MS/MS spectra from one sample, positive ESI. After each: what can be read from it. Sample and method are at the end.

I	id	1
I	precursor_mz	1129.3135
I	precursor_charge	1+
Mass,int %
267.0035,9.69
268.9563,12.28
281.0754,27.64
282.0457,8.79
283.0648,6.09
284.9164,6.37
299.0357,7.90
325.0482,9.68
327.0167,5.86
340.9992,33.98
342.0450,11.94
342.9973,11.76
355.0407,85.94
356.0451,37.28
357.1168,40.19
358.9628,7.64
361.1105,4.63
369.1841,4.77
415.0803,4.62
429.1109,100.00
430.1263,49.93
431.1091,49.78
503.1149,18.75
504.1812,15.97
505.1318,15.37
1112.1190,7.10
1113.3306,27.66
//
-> Reads as siloxane background ion. A better scan would help confirm this. It comes off at 25.6 min.

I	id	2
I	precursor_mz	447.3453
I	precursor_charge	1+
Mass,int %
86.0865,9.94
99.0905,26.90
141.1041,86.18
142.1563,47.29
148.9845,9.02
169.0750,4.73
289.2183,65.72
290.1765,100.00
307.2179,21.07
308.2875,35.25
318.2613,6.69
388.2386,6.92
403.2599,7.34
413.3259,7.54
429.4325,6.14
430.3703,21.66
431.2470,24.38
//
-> Ion formula probably C28H47O4+. A better scan would help confirm this. Much of the strong signal is not assigned to this ion. It comes off at 25.7 min.

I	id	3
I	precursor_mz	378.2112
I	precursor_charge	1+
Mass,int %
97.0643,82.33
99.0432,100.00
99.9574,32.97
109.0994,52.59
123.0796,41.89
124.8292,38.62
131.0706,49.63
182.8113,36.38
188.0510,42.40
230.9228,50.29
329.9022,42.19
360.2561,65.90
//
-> Ion formula probably C17H32NO8+. The call may need more than this one scan. It comes off at 25.7 min.

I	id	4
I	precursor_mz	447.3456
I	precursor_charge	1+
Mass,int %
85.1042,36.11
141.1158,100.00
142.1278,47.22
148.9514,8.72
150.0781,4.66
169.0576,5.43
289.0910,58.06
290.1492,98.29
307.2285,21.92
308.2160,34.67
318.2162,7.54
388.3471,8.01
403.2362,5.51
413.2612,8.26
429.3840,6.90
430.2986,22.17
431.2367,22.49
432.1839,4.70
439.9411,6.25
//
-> Ion formula probably C28H47O4+. Much of the strong signal is not assigned to this ion. It comes off at 25.8 min.

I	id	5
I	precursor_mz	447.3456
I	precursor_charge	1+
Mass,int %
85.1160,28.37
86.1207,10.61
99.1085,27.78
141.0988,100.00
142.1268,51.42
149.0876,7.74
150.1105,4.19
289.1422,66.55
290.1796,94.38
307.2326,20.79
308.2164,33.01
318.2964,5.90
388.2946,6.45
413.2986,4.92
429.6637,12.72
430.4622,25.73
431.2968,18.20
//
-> Ion formula probably C28H47O4+. Much of the strong signal is not assigned to this ion. It comes off at 26.0 min.

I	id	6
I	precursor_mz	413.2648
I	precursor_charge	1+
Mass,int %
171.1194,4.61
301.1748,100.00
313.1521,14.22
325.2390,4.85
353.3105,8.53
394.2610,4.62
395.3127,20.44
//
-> Ion formula probably C24H38NaO4+. A better scan would help confirm this. It comes off at 26.1 min.

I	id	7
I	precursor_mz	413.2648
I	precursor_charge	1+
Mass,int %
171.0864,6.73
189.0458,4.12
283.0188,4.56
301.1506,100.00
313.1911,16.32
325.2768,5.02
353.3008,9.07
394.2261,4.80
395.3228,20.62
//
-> Ion formula probably C24H38NaO4+. A better scan would help confirm this. It comes off at 26.3 min.

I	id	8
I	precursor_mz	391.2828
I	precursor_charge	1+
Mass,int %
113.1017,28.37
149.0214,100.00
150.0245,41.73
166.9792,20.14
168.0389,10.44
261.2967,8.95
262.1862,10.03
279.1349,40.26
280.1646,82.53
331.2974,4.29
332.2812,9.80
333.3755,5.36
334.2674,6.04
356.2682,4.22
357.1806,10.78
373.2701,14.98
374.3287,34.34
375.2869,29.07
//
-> Ion C24H39O4+, likely [M+H]+ of C24H38O4; structure open. Much of the strong signal is not assigned to this ion. It comes off at 26.3 min.

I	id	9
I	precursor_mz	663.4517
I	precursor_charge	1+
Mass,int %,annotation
95.0851,100.00,C7H11+
97.1008,37.90,C7H13+
109.1008,67.83,C8H13+
110.1038,6.73,
111.1163,26.85,C8H15+
123.1165,46.43,C9H15+
125.1318,11.81,C9H17+
137.1320,16.51,C10H17+
151.1486,9.35,C11H19+
207.2090,7.53,
221.2258,5.65,C16H29+
239.2379,11.23,
295.3179,10.29,
309.2784,38.36,
311.2935,35.61,
312.3230,10.71,
313.3295,11.55,
341.3633,6.23,
368.3868,19.95,
369.3930,22.80,
396.4192,6.29,
397.4246,10.43,
495.2713,11.24,
496.2678,29.14,
551.3300,10.17,
552.3292,20.27,
608.4066,6.47,
645.6738,17.14,
//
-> Likely Tris(2,4-di-tert-butylphenyl)phosphate, CC(C)(C)c1ccc(OP(=O)(Oc2ccc(C(C)(C)C)cc2C(C)(C)C)Oc2ccc(C(C)(C)C)cc2C(C)(C)C)c(C(C)(C)C)c1 (C42H63O4P, [M+H]+). A better scan would help confirm this. It comes off at 26.4 min.
Structure candidates for C42H63O4P [M+H]+, most likely first: Tris(2,4-di-tert-butylphenyl)phosphate, CC(C)(C)c1ccc(OP(=O)(Oc2ccc(C(C)(C)C)cc2C(C)(C)C)Oc2ccc(C(C)(C)C)cc2C(C)(C)C)c(C(C)(C)C)c1 (76%) | not listed (24%)

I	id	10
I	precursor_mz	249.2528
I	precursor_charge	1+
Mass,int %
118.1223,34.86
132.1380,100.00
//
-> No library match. Formula: undetermined. Small ions: 132.1380 C7H18NO+, 118.1223 C6H16NO+. It comes off at 26.6 min.

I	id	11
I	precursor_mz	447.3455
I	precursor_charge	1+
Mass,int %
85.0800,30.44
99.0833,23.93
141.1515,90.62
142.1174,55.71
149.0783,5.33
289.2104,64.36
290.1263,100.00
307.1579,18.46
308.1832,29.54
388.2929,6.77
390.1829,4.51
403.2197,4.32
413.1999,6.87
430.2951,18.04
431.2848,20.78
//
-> Ion formula probably C28H47O4+. Much of the strong signal is not assigned to this ion. It comes off at 26.8 min.

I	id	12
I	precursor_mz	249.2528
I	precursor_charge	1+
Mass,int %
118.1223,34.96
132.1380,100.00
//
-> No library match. Formula: undetermined. Small ions: 132.1380 C7H18NO+, 118.1223 C6H16NO+. It comes off at 26.9 min.

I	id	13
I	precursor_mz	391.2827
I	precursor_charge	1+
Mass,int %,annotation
95.0859,4.99,C7H11+
123.0800,5.58,C8H11O+
149.0230,100.00,C8H5O3+
150.0264,54.00,
374.2324,5.85,
374.3248,4.61,
374.3649,4.41,
//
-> [M+H]+ of C24H38O4; a weak lead is Dioctyl Phthalate, CCCCCCCCOC(=O)c1ccccc1C(=O)OCCCCCCCC or something close to it. Class: Benzene and substituted derivatives. It comes off at 26.9 min.

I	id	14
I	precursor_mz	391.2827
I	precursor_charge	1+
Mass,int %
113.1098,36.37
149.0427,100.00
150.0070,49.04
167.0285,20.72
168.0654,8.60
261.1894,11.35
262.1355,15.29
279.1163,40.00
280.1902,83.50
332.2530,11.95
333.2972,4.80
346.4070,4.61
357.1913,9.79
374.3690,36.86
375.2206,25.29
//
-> Ion formula probably C24H39O4+. A better scan would help confirm this. Much of the strong signal is not assigned to this ion. It comes off at 26.9 min.

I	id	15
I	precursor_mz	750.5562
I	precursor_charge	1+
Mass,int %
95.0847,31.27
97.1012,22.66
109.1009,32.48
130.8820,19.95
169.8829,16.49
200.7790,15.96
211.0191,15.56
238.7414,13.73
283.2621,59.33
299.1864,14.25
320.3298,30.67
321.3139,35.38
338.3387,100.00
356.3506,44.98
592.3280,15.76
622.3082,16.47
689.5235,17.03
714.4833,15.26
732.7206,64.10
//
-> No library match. Formula: undetermined. Small ions: 109.1009 C8H13+, 97.1012 C7H13+, 95.0847 C7H11+. It comes off at 26.9 min.

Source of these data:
Mass spectrometer: LTQ Velos ETD
Run type: blank
Method: LC-MS/MS lipidomics positive mode
Title: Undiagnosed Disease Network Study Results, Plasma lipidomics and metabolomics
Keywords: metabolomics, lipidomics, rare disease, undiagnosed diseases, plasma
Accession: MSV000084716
